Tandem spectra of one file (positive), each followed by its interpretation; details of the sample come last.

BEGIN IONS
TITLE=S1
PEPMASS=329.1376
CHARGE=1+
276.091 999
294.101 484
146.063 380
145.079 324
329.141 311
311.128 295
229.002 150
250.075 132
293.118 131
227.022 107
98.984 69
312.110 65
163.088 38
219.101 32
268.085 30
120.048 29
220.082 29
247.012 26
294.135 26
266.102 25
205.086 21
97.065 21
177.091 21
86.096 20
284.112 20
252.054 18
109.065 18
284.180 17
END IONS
Neutral losses: H2O to 311.128, H2O + NH3 to 294.101, 2 H2O to 293.118. Candidate ion formulas, none certain: C11H25N2O7S+, score 0.82. Top candidate: [M+H]+ of C11H24N2O7S. Assuming C11H25N2O7S+: main product ions: 294.101 C11H20NO6S+, 293.118 C11H21N2O5S+, 276.091 C11H18NO5S+, 250.075 C9H16NO5S+, 227.022 C6H11O7S+, 146.063 C6H12NOS+, 145.079 C6H13N2S+. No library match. It comes off at 2.8 min.

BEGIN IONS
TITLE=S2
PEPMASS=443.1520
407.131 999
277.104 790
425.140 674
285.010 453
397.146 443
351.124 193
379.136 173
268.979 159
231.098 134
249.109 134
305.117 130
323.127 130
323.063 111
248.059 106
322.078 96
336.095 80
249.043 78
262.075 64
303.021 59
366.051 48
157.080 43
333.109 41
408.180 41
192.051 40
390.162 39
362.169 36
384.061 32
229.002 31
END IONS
Neutral losses: 2 H2O to 407.131, CH2O2 to 397.146, CH2O2 + H2O to 379.136. Formula: undetermined. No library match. It comes off at 5.3 min.

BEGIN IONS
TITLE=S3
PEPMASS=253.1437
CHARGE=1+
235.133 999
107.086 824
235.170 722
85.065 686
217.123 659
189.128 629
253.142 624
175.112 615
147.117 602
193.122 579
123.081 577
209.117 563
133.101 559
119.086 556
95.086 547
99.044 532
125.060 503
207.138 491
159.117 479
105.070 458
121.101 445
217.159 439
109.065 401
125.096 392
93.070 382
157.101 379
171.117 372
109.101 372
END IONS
Neutral losses: H2O to 235.133, 2 H2O to 217.123, CH2O2 + H2O to 189.128, C6H10O4 to 107.086. Fragments with one fitting formula: 159.117 C12H15+, 147.117 C11H15+, 133.101 C10H13+, 125.096 C8H13O+, 125.060 C7H9O2+, 123.081 C8H11O+, 121.101 C9H13+, 119.086 C9H11+, 109.101 C8H13+, 109.065 C7H9O+, 107.086 C8H11+, 105.070 C8H9+, 99.044 C5H7O2+, 95.086 C7H11+, 93.070 C7H9+, 85.065 C5H9O+. Formula: undetermined. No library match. It comes off at 6.6 min.

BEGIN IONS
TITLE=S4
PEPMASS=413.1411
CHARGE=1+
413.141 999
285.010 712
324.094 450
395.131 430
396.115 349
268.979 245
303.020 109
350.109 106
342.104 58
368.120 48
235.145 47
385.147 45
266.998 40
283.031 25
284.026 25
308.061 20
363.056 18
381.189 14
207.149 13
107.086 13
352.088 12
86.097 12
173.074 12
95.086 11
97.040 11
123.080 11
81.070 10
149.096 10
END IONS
Neutral losses: NH3 to 396.115, H2O to 395.131. Formula: undetermined. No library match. It comes off at 7.5 min.

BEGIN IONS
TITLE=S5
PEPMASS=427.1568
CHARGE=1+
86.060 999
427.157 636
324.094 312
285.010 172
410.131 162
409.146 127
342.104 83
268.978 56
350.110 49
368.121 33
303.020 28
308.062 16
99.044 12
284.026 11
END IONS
Neutral losses: NH3 to 410.131, H2O to 409.146. Fragments with one fitting formula: 86.060 C4H8NO+. Candidate ion formulas, none certain: C26H24N2O2P+, score 0.74; C19H28ClN4O3S+, score 0.09. Top candidate: [M+H]+ of C26H23N2O2P. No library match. It comes off at 7.6 min.

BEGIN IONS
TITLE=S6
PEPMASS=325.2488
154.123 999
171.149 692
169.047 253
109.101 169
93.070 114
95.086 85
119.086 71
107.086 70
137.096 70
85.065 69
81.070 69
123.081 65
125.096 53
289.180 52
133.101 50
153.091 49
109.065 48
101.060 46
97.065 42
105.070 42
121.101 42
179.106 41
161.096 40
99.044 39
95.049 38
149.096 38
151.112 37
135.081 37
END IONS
Ion C18H33N2O3+, likely [M+H]+ of C18H32N2O3; structure open. (p = 0.90). It comes off at 7.8 min.
Annotated peaks: 179.106 = C11H15O2+; 171.149 = C9H19N2O+; 161.096 = C11H13O+; 154.123 = C9H16NO+; 153.091 = C9H13O2+; 137.096 = C9H13O+; 133.101 = C10H13+; 125.096 = C8H13O+; 123.081 = C8H11O+; 121.101 = C9H13+; 119.086 = C9H11+; 109.101 = C8H13+; 109.065 = C7H9O+; 107.086 = C8H11+; 105.070 = C8H9+; 101.060 = C5H9O2+; 97.065 = C6H9O+; 95.086 = C7H11+; 93.070 = C7H9+; 85.065 = C5H9O+; 81.070 = C6H9+

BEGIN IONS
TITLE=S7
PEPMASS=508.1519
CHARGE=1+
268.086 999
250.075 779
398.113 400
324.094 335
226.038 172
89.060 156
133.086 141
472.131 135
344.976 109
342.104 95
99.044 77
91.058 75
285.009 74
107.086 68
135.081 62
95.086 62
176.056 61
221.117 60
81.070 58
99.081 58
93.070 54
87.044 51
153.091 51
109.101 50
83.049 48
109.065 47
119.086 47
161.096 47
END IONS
Neutral losses: 2 H2O to 472.131. Fragments with one fitting formula: 135.081 C9H11O+, 133.086 C6H13O3+, 109.101 C8H13+, 107.086 C8H11+, 99.081 C6H11O+, 99.044 C5H7O2+, 95.086 C7H11+, 93.070 C7H9+, 89.060 C4H9O2+, 87.044 C4H7O2+, 81.070 C6H9+. Commonly read as 89.060 (polyethylene glycol unit), though other structures fit. Formula: undetermined. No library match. It comes off at 8.0 min.

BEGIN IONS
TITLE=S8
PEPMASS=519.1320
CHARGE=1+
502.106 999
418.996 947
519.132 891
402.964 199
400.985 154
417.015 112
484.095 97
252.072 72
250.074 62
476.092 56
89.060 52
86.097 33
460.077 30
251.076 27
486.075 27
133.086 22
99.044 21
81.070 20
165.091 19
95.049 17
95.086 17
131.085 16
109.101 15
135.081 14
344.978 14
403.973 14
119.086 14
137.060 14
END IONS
Neutral losses: NH3 to 502.106. Fragments with one fitting formula: 89.060 C4H9O2+. Formula: undetermined. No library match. It comes off at 8.1 min.

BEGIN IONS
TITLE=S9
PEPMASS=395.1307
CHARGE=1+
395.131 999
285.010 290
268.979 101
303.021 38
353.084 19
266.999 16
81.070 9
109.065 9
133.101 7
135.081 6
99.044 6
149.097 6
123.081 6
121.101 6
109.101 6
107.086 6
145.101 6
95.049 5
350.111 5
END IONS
Reads as siloxane background ion. (p = 0.95). It comes off at 8.2 min.

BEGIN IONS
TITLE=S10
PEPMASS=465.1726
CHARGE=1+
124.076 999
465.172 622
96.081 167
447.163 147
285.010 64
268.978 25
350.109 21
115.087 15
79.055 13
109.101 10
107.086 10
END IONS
Neutral losses: H2O to 447.163. Fragments with one fitting formula: 124.076 C7H10NO+, 96.081 C6H10N+. Candidate ion formulas, none certain: C18H29N2O12+, score 0.30; C19H33N2O7S2+, score 0.09. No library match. It comes off at 8.2 min.

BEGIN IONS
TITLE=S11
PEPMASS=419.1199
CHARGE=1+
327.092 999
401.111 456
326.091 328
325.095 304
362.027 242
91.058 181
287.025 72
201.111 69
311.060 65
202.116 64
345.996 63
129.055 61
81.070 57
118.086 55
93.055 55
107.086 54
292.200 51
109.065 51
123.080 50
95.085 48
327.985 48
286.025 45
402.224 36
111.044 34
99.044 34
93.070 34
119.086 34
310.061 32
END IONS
Fragments with one fitting formula: 129.055 C6H9O3+, 118.086 C5H12NO2+, 109.065 C7H9O+, 107.086 C8H11+, 93.055 C3H9O3+, 81.070 C6H9+. Formula: undetermined. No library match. It comes off at 9.1 min.

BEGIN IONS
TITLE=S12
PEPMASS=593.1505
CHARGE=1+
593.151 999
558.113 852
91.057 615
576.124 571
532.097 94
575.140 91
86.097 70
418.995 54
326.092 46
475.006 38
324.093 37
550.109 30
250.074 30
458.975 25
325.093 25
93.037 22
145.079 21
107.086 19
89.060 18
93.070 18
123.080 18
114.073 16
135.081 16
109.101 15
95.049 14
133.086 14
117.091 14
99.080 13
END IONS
Neutral losses: NH3 to 576.124, H2O to 575.140, H2O + NH3 to 558.113. Fragments with one fitting formula: 86.097 C5H12N+. Candidate ion formulas, none certain: C31H30ClN2O6S+, score 0.08. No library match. It comes off at 9.7 min.

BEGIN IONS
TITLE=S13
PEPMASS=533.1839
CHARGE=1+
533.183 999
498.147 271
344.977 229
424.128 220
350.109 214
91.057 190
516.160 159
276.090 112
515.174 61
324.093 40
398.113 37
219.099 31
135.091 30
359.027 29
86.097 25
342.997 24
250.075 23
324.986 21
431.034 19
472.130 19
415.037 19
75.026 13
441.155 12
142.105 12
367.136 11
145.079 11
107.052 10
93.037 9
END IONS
Neutral losses: H2O to 515.174, H2O + NH3 to 498.147. Fragments with one fitting formula: 135.091 C8H11N2+, 86.097 C5H12N+. Formula: undetermined. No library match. It comes off at 9.8 min.

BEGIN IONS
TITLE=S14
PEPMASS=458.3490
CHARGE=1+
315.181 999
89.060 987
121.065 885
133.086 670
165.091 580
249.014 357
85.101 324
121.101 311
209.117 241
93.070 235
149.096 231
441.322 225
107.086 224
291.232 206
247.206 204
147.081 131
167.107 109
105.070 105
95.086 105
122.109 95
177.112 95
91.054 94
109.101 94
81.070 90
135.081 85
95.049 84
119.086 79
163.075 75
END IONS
Tentatively CCCCCCCCCc1ccc(OCCOCCOCCOCCOCCO)cc1 or a related isomer (C25H44O6, [M+NH4]+). Likely class: Benzene and substituted derivatives. (p = 0.51). It comes off at 10.8 min.
Annotated peaks: 441.322 = C25H45O6+; 315.181 = C16H27O6+; 247.206 = C17H27O+; 209.117 = C12H17O3+; 167.107 = C10H15O2+; 165.091 = C10H13O2+; 163.075 = C10H11O2+; 149.096 = C10H13O+; 147.081 = C10H11O+; 135.081 = C9H11O+; 121.101 = C9H13+; 121.065 = C8H9O+; 119.086 = C9H11+; 109.101 = C8H13+; 107.086 = C8H11+; 105.070 = C8H9+; 95.086 = C7H11+; 95.049 = C6H7O+; 93.070 = C7H9+; 91.054 = C7H7+; 85.101 = C6H13+; 81.070 = C6H9+
Candidates for C25H44O6 [M+NH4]+, with the chance of each: 28% CCCCCCC(C)(C)c1ccc(OCCOCCOCCOCCOCCO)cc1; 14% CCCCCCCCCc1ccc(OCCOCCOCCOCCOCCO)cc1; 58% something else

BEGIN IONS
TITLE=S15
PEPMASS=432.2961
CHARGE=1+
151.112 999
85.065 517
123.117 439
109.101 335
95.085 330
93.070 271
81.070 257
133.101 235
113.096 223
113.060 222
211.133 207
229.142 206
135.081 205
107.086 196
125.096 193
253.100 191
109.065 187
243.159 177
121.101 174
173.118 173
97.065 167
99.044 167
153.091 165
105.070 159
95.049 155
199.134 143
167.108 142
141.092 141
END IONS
Ion C22H42NO7+, likely [M+NH4]+ of C22H38O7; structure open. A better scan would help confirm this. (p = 0.77). It comes off at 10.9 min.
Annotated peaks: 243.159 = C13H23O4+; 211.133 = C12H19O3+; 199.134 = C11H19O3+; 173.118 = C9H17O3+; 167.108 = C10H15O2+; 153.091 = C9H13O2+; 151.112 = C10H15O+; 141.092 = C8H13O2+; 135.081 = C9H11O+; 133.101 = C10H13+; 125.096 = C8H13O+; 123.117 = C9H15+; 121.101 = C9H13+; 113.096 = C7H13O+; 113.060 = C6H9O2+; 109.101 = C8H13+; 109.065 = C7H9O+; 107.086 = C8H11+; 105.070 = C8H9+; 99.044 = C5H7O2+; 97.065 = C6H9O+; 95.085 = C7H11+; 95.049 = C6H7O+; 93.070 = C7H9+; 85.065 = C5H9O+; 81.070 = C6H9+

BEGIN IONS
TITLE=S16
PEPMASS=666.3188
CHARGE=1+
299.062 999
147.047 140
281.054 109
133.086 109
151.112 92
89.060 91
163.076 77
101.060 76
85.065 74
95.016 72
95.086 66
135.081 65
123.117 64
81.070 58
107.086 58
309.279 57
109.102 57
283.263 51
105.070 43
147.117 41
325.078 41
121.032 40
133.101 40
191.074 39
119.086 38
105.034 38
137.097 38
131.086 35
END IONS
Fragments with one fitting formula: 151.112 C10H15O+, 135.081 C9H11O+, 133.086 C6H13O3+, 123.117 C9H15+, 109.102 C8H13+, 107.086 C8H11+, 101.060 C5H9O2+, 95.086 C7H11+, 89.060 C4H9O2+, 85.065 C5H9O+, 81.070 C6H9+. Formula: undetermined. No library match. It comes off at 11.0 min.

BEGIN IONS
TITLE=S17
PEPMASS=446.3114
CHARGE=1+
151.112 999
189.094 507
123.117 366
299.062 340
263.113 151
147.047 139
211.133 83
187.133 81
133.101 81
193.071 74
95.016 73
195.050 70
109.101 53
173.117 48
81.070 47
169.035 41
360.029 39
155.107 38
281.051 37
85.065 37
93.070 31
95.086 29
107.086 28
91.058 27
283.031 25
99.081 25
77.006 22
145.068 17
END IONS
Ion formula probably C23H44NO7+. (p = 0.58). It comes off at 11.0 min.
Annotated peaks: 263.113 = C11H19O7+; 211.133 = C12H19O3+; 195.050 = C6H11O7+; 193.071 = C7H13O6+; 187.133 = C10H19O3+; 173.117 = C9H17O3+; 169.035 = C4H9O7+; 151.112 = C10H15O+; 133.101 = C10H13+; 123.117 = C9H15+; 109.101 = C8H13+; 81.070 = C6H9+

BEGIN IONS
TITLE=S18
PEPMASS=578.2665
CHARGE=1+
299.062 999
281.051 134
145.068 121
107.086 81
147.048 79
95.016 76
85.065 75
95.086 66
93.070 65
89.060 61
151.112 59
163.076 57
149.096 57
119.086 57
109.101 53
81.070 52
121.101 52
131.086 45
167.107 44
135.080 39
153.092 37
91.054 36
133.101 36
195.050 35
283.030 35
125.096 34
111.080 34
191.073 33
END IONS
Fragments with one fitting formula: 151.112 C10H15O+, 149.096 C10H13O+, 121.101 C9H13+, 119.086 C9H11+, 109.101 C8H13+, 107.086 C8H11+, 95.086 C7H11+, 93.070 C7H9+, 89.060 C4H9O2+, 85.065 C5H9O+, 81.070 C6H9+. Formula: undetermined. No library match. It comes off at 11.0 min.

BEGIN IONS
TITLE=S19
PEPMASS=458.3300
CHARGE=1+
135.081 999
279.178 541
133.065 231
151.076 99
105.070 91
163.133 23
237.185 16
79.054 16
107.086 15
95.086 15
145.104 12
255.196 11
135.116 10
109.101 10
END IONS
Fragments with one fitting formula: 151.076 C9H11O2+, 135.081 C9H11O+, 105.070 C8H9+. Candidate ion formulas, none certain: C25H48NO4S+, score 0.43. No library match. It comes off at 11.4 min.

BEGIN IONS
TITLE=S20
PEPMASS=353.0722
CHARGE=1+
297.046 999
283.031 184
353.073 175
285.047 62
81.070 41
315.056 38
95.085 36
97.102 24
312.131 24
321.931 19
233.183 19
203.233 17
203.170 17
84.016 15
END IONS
Candidate ion formulas, none certain: C16H18ClN2O3S+, score 0.21; C13H21O7S2+, score 0.10. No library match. It comes off at 11.6 min.

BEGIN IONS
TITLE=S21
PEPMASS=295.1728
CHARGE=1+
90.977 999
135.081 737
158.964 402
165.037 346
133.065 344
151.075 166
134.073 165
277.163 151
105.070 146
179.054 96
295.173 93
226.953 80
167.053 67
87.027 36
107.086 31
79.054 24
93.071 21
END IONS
Ion formula probably C17H27O2S+. (p = 0.79). It comes off at 13.0 min.
Annotated peaks: 295.173 = C17H27O2S+ precursor; 277.163 = C17H25OS+; 179.054 = C10H11OS+; 167.053 = C9H11OS+; 165.037 = C9H9OS+; 151.075 = C9H11O2+; 135.081 = C9H11O+; 134.073 = C9H10O+•; 133.065 = C9H9O+; 105.070 = C8H9+

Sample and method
Source given for the study: environmental samples
Instrument: Q Exactive
Study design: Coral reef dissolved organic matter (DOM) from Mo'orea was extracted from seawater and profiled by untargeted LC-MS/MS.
Setting: coral reef, Mo'orea
Method: Q Exactive LC-MS/MS, PPL extract
Material: seawater DOM (PPL extract)
Study: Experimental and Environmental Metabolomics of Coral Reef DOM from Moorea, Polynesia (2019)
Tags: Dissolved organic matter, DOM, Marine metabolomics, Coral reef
